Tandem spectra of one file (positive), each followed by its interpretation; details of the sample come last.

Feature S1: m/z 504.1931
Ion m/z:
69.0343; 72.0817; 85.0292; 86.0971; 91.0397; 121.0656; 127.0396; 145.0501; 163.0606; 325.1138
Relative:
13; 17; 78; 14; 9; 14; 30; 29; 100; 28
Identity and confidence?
Best ion formula, uncertain: C18H34NO15+. (p = 0.79). Elutes at 255 s.
Peak assignments: 325.1138 C12H21O10+ | 163.0606 C6H11O5+ | 145.0501 C6H9O4+ | 127.0396 C6H7O3+ | 121.0656 C8H9O+ | 91.0397 C3H7O3+ | 85.0292 C4H5O2+ | 69.0343 C4H5O+

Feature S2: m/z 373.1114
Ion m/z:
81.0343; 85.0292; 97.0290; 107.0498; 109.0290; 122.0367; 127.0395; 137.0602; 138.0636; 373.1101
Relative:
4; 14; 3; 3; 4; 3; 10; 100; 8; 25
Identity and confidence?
Formula candidates: C14H22NaO10+, score 0.57; C20H21O5S+, score 0.37. The first would be C14H22O10 as [M+Na]+. Under C14H22NaO10+: fragments: 137.0602 C8H9O2+, 127.0395 C6H7O3+, 85.0292 C4H5O2+. Elutes at 255 s.

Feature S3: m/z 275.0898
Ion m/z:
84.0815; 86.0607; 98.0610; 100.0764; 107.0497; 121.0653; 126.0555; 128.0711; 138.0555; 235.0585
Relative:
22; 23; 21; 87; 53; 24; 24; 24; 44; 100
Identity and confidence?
Low-mass fragments fit 138.0555 C7H8NO2+, 128.0711 C6H10NO2+, 126.0555 C6H8NO2+, 121.0653 C8H9O+, 107.0497 C7H7O+, 100.0764 C5H10NO+, 98.0610 C5H8NO+, 86.0607 C4H8NO+, 84.0815 C5H10N+. Commonly read as 84.0815 (lysine or pipecolate immonium), though other structures fit. Elutes at 255 s.

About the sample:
Source: Cyrtopodium glutiniferum
Instrument: Q Exactive Plus
Study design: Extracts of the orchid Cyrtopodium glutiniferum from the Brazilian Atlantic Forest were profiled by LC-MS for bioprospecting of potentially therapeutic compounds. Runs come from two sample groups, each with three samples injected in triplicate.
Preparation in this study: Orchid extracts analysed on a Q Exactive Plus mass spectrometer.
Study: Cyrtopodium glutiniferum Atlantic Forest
